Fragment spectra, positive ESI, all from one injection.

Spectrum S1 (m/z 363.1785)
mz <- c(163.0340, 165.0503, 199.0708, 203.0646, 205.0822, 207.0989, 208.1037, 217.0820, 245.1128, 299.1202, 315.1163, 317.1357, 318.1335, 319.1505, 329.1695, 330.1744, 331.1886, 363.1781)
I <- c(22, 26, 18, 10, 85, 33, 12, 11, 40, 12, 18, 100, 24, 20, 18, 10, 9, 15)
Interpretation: Ion formula probably C18H28NaO6+. This ion alone may not settle the call. (p = 0.66). Observed at 3.3 min.
Peak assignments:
  165.0503 C7H10NaO3+
  199.0708 C11H12NaO2+
  205.0822 C10H14NaO3+
  207.0989 C10H16NaO3+
  217.0820 C11H14NaO3+
  245.1128 C13H18NaO3+
  317.1357 C16H22NaO5+ loss of C2H6O
  363.1781 C18H28NaO6+ (precursor)

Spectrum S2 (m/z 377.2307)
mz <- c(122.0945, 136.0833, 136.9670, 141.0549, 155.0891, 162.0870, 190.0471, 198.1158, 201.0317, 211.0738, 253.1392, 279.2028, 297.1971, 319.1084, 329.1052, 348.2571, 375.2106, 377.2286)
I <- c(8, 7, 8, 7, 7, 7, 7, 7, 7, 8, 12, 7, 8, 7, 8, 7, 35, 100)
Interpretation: Ion formula probably C20H34NaO5+. This scan alone may not settle the call. Observed at 4.1 min.

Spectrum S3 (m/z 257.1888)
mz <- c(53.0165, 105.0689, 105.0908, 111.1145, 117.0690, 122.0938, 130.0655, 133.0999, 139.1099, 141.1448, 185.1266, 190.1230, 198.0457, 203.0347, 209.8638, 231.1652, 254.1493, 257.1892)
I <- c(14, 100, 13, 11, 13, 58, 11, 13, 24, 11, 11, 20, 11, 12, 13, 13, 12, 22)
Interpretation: Ion formula probably C18H25O+. This scan alone may not settle the call. Some main peaks are unassigned, so the spectrum may be mixed. Observed at 4.8 min.

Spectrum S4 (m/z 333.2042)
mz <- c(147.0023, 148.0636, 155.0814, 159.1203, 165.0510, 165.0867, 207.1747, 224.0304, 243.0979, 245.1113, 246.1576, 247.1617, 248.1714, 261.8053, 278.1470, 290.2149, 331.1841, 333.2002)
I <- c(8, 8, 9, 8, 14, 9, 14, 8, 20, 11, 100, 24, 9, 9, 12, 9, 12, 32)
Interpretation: Likely formula C18H30O4 ([M+Na]+, ion C18H30NaO4+). This scan alone may not settle the call. (p = 0.80). Observed at 4.9 min.
Peak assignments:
  165.0510 C7H10NaO3+
  165.0867 C8H14NaO2+
  207.1747 C14H23O+
  333.2002 C18H30NaO4+ (precursor)

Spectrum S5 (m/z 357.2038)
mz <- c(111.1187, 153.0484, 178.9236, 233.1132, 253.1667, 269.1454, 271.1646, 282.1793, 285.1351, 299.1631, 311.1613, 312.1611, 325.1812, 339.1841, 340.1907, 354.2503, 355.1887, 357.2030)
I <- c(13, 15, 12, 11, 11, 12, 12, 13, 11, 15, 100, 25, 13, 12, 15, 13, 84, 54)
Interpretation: Ion formula probably C20H30NaO4+. This scan alone may not settle the call. Observed at 5.2 min.

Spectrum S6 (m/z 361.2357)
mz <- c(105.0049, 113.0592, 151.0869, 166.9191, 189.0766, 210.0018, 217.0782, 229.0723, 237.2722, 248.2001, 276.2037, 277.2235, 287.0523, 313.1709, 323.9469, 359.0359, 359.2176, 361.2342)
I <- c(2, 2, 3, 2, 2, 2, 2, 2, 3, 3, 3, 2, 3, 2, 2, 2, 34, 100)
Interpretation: Ion formula probably C20H34NaO4+. This scan alone may not settle the call. Observed at 5.3 min.

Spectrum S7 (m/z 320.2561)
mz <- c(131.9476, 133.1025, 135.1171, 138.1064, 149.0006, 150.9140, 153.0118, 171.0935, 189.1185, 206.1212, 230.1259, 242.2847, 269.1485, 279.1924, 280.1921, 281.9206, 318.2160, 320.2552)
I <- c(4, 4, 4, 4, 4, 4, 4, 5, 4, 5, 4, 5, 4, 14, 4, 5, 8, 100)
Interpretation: Ion formula probably C20H34NO2+. This scan alone may not settle the call. Observed at 5.5 min.

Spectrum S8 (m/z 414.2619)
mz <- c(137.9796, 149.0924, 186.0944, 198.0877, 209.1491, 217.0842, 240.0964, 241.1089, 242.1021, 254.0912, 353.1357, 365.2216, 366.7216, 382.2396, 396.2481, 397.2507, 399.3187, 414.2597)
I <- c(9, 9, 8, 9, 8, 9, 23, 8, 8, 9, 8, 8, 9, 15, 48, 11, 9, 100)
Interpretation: Ion formula probably C25H36NO4+. This scan alone may not settle the call. Observed at 5.5 min.

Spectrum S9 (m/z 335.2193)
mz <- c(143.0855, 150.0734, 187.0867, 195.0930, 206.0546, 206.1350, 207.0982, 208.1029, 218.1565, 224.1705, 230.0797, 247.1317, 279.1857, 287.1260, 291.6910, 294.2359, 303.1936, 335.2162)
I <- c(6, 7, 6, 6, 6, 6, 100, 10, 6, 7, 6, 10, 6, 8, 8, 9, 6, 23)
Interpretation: Ion formula probably C18H32NaO4+. This scan alone may not settle the call. (p = 0.73). Observed at 5.9 min.
Peak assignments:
  143.0855 C11H11+
  207.0982 C10H16NaO3+
  247.1317 C13H20NaO3+ loss of C5H12O
  303.1936 C17H28NaO3+ loss of CH4O
  335.2162 C18H32NaO4+ (precursor)

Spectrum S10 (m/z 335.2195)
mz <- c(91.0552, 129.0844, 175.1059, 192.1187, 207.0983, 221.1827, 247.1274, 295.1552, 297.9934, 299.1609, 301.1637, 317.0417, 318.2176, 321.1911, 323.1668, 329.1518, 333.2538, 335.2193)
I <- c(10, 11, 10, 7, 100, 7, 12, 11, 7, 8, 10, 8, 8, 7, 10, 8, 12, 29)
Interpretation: Likely formula C18H32O4 ([M+Na]+, ion C18H32NaO4+). This scan alone may not settle the call. (p = 0.70). Observed at 5.9 min.
Peak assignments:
  91.0552 C7H7+
  207.0983 C10H16NaO3+
  247.1274 C13H20NaO3+ loss of C5H12O
  335.2193 C18H32NaO4+ (precursor)

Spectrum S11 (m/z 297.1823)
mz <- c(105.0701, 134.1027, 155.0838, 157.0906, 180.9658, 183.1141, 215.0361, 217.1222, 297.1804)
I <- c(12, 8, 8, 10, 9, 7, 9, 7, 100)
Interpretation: Ion formula probably C18H26NaO2+. This ion alone may not settle the call. Observed at 6.6 min.

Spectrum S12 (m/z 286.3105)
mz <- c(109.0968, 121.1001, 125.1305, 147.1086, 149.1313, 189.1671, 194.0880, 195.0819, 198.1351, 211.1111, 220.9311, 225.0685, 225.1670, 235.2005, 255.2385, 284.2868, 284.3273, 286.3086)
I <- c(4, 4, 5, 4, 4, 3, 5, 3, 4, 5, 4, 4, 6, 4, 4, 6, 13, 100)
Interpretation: Ion formula probably C18H40NO+. This scan alone may not settle the call. Observed at 7.4 min.

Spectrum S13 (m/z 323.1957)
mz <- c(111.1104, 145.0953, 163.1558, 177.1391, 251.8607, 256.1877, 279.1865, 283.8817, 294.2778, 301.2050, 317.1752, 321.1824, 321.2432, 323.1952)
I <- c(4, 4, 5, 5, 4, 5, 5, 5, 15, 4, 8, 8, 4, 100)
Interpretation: Ion formula probably C20H28NaO2+. This ion alone may not settle the call. Observed at 7.5 min.

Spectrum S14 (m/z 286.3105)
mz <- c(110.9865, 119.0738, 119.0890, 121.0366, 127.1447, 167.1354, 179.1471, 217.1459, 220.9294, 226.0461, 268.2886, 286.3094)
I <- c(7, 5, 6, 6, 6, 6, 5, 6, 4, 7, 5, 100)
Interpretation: Ion formula probably C18H40NO+. This scan alone may not settle the call. Observed at 7.9 min.

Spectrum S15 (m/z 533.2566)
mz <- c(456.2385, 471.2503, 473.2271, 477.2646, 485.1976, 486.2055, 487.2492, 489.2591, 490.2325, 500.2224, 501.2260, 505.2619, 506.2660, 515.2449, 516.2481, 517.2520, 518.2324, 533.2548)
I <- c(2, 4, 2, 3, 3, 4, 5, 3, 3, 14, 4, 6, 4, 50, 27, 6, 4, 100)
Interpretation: Ion formula probably C33H33N4O3+. (p = 0.60). Observed at 8.8 min.
Peak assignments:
  456.2385 C32H30N3+ loss of CH3NO3
  471.2503 C32H31N4+ loss of CH2O3
  477.2646 C31H33N4O+ loss of C2O2
  485.1976 C31H25N4O2+ loss of C2H8O
  487.2492 C32H31N4O+ loss of CH2O2
  489.2591 C32H33N4O+ loss of CO2
  505.2619 C32H33N4O2+ loss of CO
  515.2449 C33H31N4O2+ loss of H2O
  533.2548 C33H33N4O3+ (precursor)

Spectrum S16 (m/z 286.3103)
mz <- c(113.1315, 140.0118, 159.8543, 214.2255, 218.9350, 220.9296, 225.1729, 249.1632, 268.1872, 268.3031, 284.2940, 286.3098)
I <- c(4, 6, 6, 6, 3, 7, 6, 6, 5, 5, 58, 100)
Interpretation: Ion formula probably C18H40NO+. This scan alone may not settle the call. Observed at 9.0 min.

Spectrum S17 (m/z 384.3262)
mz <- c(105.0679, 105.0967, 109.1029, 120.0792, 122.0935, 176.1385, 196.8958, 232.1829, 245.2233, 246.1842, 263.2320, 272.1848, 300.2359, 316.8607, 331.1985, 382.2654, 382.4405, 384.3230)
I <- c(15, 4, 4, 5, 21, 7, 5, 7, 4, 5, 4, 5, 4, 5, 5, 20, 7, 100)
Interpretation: Ion formula probably C26H42NO+. Observed at 9.1 min.

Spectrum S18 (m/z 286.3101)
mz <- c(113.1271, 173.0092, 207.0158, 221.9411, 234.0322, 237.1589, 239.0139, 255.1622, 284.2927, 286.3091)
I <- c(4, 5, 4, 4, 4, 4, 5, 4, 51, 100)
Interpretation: Ion formula probably C18H40NO+. Observed at 9.2 min.

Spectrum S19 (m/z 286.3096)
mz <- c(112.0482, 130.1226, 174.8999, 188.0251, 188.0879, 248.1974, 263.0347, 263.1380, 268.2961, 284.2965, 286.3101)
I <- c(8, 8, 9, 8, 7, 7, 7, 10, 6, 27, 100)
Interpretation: Composition C18H40NO+; not identified further. This scan alone may not settle the call. Observed at 9.2 min.

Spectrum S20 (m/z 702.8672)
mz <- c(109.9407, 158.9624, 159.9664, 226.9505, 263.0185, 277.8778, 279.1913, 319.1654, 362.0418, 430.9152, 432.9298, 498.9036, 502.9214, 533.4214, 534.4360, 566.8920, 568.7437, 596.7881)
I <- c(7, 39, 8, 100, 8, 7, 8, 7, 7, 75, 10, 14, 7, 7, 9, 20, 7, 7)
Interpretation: Likely salt cluster ion: C10H6O16F6Na9+. (p = 0.91). Observed at 11.0 min.

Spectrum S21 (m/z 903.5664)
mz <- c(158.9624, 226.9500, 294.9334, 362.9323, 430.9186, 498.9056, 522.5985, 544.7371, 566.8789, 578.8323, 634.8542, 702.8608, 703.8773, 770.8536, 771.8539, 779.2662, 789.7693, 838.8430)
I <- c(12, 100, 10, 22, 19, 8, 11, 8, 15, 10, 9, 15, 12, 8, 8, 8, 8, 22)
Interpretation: Ion formula probably C55H75N4O7+. This scan alone may not settle the call. Some main peaks are unassigned, so the spectrum may be mixed. Observed at 11.0 min.

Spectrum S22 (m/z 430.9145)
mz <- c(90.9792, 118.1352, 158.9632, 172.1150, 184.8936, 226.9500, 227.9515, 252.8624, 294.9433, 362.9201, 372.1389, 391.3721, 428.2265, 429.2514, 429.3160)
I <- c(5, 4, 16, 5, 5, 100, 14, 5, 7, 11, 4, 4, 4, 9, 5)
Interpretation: Likely inorganic or metal-containing ion. (p = 0.80). Observed at 11.3 min.

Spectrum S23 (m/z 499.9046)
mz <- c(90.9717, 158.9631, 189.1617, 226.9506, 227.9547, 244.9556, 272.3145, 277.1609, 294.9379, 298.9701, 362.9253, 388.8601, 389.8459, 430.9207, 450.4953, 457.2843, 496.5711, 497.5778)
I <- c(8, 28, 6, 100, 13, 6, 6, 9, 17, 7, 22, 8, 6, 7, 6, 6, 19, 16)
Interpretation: Likely inorganic or metal-containing ion. (p = 0.80). Observed at 11.5 min.

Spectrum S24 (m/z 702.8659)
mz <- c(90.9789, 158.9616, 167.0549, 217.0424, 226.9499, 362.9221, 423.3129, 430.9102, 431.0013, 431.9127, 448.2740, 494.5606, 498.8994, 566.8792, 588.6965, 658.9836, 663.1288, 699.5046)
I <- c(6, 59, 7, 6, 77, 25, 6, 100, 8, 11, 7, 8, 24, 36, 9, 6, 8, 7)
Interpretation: Likely salt cluster ion: C10H6O16F6Na9+. (p = 0.91). Observed at 11.5 min.

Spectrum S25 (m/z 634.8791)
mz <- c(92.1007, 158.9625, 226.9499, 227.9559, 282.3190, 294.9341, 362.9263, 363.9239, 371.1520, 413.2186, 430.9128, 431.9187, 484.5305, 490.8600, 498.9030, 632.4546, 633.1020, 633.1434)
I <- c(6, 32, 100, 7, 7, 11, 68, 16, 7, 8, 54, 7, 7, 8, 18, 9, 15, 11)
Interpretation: Likely inorganic or metal-containing ion. (p = 0.80). Observed at 11.8 min.

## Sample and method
Organism or sample type: Cyanobacteria
Acquired on: maXis
Preparation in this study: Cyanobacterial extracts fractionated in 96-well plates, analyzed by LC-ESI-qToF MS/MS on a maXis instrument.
Method: LC-ESI-qToF MS/MS, maXis
Title: Cyanobacteria
Accession: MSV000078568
